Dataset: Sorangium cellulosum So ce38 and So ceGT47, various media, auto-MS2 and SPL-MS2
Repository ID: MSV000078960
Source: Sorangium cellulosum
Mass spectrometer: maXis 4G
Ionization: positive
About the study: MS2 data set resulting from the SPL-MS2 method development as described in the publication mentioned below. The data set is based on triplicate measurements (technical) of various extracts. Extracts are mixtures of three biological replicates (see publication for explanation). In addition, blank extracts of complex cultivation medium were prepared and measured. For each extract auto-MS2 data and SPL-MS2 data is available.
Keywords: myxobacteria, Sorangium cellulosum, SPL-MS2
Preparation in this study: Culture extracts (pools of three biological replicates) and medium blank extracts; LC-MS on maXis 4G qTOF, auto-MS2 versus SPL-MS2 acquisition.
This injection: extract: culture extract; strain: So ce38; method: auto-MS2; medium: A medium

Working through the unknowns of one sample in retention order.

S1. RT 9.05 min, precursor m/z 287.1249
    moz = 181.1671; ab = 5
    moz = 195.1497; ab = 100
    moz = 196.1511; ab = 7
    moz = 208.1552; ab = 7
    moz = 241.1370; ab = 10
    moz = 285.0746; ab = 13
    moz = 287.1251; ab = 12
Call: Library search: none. Formula candidates: C10H24O7P+ (41% of fragment height).

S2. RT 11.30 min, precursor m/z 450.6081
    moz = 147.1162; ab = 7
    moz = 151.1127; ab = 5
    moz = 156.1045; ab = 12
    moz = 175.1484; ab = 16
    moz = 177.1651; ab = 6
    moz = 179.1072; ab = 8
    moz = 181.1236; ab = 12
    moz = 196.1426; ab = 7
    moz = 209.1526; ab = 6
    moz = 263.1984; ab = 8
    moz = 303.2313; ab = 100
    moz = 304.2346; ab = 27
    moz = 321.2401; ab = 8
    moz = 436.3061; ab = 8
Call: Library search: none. No formula scored well. Low-mass fragments fit 151.1127 C10H15O+, 147.1162 C11H15+.

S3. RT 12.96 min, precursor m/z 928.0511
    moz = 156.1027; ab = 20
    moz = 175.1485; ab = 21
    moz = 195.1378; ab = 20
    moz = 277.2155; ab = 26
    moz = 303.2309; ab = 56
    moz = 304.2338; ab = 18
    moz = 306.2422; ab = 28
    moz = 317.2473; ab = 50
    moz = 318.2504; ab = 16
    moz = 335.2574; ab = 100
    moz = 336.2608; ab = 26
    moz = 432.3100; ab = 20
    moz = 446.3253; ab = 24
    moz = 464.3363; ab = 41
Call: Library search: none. No formula scored well. Low-mass fragments fit 156.1027 C8H14NO2+.

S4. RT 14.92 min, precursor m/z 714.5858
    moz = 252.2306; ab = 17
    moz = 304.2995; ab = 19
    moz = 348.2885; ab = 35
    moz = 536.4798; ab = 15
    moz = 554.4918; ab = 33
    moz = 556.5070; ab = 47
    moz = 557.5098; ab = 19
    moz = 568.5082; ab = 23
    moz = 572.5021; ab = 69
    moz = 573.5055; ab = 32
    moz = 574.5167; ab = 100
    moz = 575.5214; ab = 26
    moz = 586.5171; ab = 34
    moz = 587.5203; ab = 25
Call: Tentative composition C41H80NO8+. Confidence 0.52.

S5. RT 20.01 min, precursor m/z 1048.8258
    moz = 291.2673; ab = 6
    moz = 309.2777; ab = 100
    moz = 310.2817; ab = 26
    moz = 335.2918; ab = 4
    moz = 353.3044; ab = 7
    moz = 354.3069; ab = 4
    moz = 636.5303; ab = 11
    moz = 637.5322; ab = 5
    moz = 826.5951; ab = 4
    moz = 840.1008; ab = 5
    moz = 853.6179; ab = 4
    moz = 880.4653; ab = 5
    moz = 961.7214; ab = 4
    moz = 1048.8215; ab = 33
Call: Tentative composition C58H114NO14+. Confidence 0.67.
Ranked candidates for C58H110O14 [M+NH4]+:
  CCCCCCCCC=CCCCCCCCC(=O)OCCOCCOCCOCCOCCOCCOCCOCCOCCOCCOCCOC(=O)CCCCCCCC=CCCCCCCCC (in silico), p=0.20
  not listed, p=0.80
